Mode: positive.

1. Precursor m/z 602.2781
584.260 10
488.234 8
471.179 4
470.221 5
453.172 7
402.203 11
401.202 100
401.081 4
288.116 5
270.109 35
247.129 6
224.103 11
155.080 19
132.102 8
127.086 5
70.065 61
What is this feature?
No annotation. It comes off at 5.7 min.

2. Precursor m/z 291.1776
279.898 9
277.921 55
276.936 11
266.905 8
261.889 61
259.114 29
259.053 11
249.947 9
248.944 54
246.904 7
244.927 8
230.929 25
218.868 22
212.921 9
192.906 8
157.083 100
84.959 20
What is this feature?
The ion is C12H28NaO6+. Some main peaks are unassigned, so the spectrum may be mixed. It comes off at 5.0 min.

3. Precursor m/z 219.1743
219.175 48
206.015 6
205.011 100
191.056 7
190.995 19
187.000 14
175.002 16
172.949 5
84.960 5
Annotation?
Best ion formula, uncertain: C15H23O+. Some main peaks are unassigned, so the spectrum may be mixed. It comes off at 5.8 min.

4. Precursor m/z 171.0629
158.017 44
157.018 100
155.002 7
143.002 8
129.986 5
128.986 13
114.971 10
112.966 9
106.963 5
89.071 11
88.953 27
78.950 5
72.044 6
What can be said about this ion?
Best ion formula, uncertain: C6H12NaO4+. The call may need more than this one scan. Some main peaks are unassigned, so the spectrum may be mixed. It comes off at 5.3 min.

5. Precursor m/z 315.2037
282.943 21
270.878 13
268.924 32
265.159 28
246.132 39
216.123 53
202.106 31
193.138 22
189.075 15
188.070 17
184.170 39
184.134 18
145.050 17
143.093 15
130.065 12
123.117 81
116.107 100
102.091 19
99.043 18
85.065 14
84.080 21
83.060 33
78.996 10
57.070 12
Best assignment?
No annotation. It comes off at 5.2 min.

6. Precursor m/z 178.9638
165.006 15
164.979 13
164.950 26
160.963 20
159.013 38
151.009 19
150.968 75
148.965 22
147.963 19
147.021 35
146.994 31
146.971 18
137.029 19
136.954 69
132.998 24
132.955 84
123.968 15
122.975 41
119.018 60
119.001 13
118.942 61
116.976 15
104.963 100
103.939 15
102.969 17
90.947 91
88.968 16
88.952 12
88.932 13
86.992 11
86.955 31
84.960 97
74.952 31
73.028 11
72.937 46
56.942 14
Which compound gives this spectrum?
Likely inorganic or metal-containing ion. It comes off at 4.8 min.

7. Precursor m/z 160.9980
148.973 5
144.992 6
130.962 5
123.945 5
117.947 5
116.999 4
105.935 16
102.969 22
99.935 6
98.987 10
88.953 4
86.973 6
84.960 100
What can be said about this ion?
Likely inorganic or metal-containing ion. It comes off at 4.3 min.

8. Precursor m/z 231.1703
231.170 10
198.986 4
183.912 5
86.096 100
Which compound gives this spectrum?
Best ion formula, uncertain: C11H23N2O3+. The call may need more than this one scan. It comes off at 4.4 min.
Peak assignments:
- 86.096: C5H12N+
- 231.170: precursor
Structure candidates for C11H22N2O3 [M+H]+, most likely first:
- H-Ile-Val-OH, CCC(C)C(N)C(=O)NC(C(=O)O)C(C)C (0.38)
- Leucylvaline, CC(C)CC(N)C(=O)NC(C(=O)O)C(C)C (0.05)
- none of these (0.57)

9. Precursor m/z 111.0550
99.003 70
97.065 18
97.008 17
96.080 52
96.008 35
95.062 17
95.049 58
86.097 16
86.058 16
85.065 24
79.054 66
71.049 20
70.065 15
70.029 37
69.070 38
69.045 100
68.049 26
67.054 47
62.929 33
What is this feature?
Neutral losses: C2H2O to 69.045, HNCO to 68.049. It comes off at 5.3 min.

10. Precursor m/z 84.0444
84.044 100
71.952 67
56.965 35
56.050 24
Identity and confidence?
The ion is C4H6NO+. Another ion of the same compound would help confirm this. It comes off at 4.7 min.

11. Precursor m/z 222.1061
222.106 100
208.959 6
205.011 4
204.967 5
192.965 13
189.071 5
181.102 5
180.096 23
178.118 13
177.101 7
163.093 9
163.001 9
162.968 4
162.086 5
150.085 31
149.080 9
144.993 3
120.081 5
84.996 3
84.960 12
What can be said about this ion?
Neutral losses: C2H2O to 180.096, C2H4O2 to 162.086. It comes off at 4.4 min.

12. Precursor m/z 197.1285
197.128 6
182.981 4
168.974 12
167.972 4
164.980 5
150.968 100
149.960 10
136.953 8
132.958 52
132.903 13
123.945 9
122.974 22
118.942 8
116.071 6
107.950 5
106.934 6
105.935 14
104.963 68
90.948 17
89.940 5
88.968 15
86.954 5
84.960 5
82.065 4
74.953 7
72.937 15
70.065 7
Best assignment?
Best ion formula, uncertain: C10H17N2O2+. The call may need more than this one scan. Some main peaks are unassigned, so the spectrum may be mixed. It comes off at 4.6 min.

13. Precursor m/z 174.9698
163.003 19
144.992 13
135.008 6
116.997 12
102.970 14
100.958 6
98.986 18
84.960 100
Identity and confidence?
Likely inorganic or metal-containing ion. It comes off at 5.2 min.

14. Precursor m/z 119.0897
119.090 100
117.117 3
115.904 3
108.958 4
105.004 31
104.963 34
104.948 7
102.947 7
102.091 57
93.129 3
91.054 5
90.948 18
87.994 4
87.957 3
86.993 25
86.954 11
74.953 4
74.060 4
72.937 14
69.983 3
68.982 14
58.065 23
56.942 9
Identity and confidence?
Not annotated. It comes off at 4.8 min.

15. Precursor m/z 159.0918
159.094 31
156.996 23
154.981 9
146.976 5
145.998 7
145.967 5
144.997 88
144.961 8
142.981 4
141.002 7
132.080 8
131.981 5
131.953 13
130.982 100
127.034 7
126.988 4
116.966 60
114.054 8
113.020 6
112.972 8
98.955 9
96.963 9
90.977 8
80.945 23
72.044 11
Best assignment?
Best ion formula, uncertain: C10H11N2+. The call may need more than this one scan. It comes off at 4.5 min.

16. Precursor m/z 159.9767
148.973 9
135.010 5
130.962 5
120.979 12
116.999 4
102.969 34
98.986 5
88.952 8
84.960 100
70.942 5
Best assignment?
Likely inorganic or metal-containing ion. It comes off at 5.5 min.

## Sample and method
Sample origin: Mus musculus
MS platform: Q Exactive HF
Study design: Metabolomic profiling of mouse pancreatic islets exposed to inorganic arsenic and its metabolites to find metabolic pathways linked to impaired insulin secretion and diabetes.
Material: pancreatic islets
Dataset: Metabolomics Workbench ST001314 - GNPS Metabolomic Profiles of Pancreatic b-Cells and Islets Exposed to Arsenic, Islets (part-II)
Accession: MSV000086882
